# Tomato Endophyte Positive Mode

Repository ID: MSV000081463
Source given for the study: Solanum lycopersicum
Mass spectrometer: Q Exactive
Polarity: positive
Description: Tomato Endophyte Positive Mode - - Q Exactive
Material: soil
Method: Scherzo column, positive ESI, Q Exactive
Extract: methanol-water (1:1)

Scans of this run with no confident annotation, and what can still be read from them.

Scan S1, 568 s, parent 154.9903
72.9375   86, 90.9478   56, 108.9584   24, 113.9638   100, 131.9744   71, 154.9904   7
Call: Likely inorganic or metal-containing ion. Estimated probability 0.80.

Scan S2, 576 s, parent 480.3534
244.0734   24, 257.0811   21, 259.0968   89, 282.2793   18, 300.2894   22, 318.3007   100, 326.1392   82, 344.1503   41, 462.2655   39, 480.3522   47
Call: Tentatively the lipid HexSPB 18:0;O3 (C24H49NO8, [M+H]+).

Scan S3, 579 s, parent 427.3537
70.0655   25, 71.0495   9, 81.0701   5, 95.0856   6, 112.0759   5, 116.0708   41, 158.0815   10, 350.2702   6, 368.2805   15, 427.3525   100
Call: Neutral losses: C3H9N to 368.2805. Ranked ion formulas (unconfirmed): C24H47N2O4+, score 0.77. Top candidate: [M+H]+ of C24H46N2O4. Assuming C24H47N2O4+: peaks explained: 368.2805 C21H38NO4+, 350.2702 C21H36NO3+, 158.0815 C7H12NO3+, 116.0708 C5H10NO2+, 112.0759 C6H10NO+, 95.0856 C7H11+, 81.0701 C6H9+, 71.0495 C4H7O+, 70.0655 C4H8N+.

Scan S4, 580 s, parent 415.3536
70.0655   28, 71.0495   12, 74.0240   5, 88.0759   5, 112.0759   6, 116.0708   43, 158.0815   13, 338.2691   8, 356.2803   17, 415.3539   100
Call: Neutral losses: C3H9N to 356.2803. Ranked ion formulas (unconfirmed): C23H47N2O4+, score 0.76. Top candidate: [M+H]+ of C23H46N2O4. Assuming C23H47N2O4+: main product ions: 356.2803 C20H38NO4+, 338.2691 C20H36NO3+, 158.0815 C7H12NO3+, 116.0708 C5H10NO2+, 112.0759 C6H10NO+, 88.0759 C4H10NO+, 74.0240 C2H4NO2+, 71.0495 C4H7O+, 70.0655 C4H8N+.

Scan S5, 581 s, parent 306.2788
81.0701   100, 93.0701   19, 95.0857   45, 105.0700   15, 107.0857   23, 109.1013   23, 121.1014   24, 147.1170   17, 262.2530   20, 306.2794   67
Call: Tentatively the lipid FA 20:3 amide (C20H35NO, [M+H]+). Estimated probability 0.62.
Assigned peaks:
81.0701 C6H9+
93.0701 C7H9+
95.0857 C7H11+
105.0700 C8H9+
107.0857 C8H11+
109.1013 C8H13+
121.1014 C9H13+
147.1170 C11H15+
262.2530 C18H32N+
306.2794 C20H36NO+ (precursor)

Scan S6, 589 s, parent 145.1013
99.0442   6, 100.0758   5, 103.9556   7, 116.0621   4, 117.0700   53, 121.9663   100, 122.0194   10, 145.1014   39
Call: Best ion formula, uncertain: C11H13+. May be an in-source fragment. Some main peaks are unassigned, so the spectrum may be mixed.

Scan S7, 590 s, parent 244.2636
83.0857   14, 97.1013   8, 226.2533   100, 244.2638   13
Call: Tentatively the lipid SPB 15:0;O (C15H33NO, [M+H]+). Estimated probability 0.59.
Assigned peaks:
83.0857 C6H11+
97.1013 C7H13+
226.2533 C15H32N+
244.2638 C15H34NO+ (precursor)

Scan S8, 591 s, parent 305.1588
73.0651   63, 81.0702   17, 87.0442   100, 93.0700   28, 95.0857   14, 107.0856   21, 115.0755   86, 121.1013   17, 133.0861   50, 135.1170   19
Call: Likely formula C14H24O7 ([M+H]+, ion C14H25O7+). Another ion of the same compound would help confirm this. Estimated probability 0.77.
Assigned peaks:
73.0651 C4H9O+
81.0702 C6H9+
87.0442 C4H7O2+
93.0700 C7H9+
95.0857 C7H11+
107.0856 C8H11+
115.0755 C6H11O2+
121.1013 C9H13+
133.0861 C6H13O3+
135.1170 C10H15+

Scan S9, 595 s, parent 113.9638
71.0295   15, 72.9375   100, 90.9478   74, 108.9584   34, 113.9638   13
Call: Likely iron adduct ion: FeC2H4NO+. Estimated probability 0.97.

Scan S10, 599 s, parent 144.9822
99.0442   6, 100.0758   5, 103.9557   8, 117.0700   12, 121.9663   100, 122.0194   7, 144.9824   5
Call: Likely inorganic or metal-containing ion. A better scan would help confirm this. Estimated probability 0.78.

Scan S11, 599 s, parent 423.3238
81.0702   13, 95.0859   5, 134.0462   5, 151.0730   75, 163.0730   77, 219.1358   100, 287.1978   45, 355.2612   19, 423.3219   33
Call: Neutral losses: C5H8 to 355.2612. Small ions: 81.0702 C6H9+.

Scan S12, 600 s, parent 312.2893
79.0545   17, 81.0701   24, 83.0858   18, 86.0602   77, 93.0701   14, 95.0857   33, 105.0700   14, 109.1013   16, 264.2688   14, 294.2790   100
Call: Tentatively the lipid SPB 19:2;O2 (C19H37NO2, [M+H]+). Estimated probability 0.86.
Assigned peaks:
79.0545 C6H7+
81.0701 C6H9+
83.0858 C6H11+
86.0602 C4H8NO+
93.0701 C7H9+
95.0857 C7H11+
105.0700 C8H9+
109.1013 C8H13+
264.2688 C18H34N+
294.2790 C19H36NO+

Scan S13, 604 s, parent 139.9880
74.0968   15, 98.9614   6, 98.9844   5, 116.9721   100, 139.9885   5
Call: Likely inorganic or metal-containing ion. Estimated probability 0.80.

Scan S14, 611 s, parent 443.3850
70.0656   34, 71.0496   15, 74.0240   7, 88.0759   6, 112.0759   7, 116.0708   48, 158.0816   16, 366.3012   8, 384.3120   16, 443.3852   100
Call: Neutral losses: C3H9N to 384.3120. Ranked ion formulas (unconfirmed): C25H51N2O4+, score 0.56. Top candidate: [M+H]+ of C25H50N2O4. Assuming C25H51N2O4+: assigned ions: 384.3120 C22H42NO4+, 366.3012 C22H40NO3+, 158.0816 C7H12NO3+, 116.0708 C5H10NO2+, 112.0759 C6H10NO+, 88.0759 C4H10NO+, 74.0240 C2H4NO2+, 71.0496 C4H7O+, 70.0656 C4H8N+.

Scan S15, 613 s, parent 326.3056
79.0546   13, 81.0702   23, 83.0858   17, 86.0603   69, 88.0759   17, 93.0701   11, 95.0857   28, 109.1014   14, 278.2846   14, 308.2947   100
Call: Tentatively the lipid SPB 20:2;O2 (C20H39NO2, [M+H]+). Estimated probability 0.75.
Assigned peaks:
79.0546 C6H7+
81.0702 C6H9+
83.0858 C6H11+
86.0603 C4H8NO+
88.0759 C4H10NO+
93.0701 C7H9+
95.0857 C7H11+
109.1014 C8H13+
278.2846 C19H36N+
308.2947 C20H38NO+
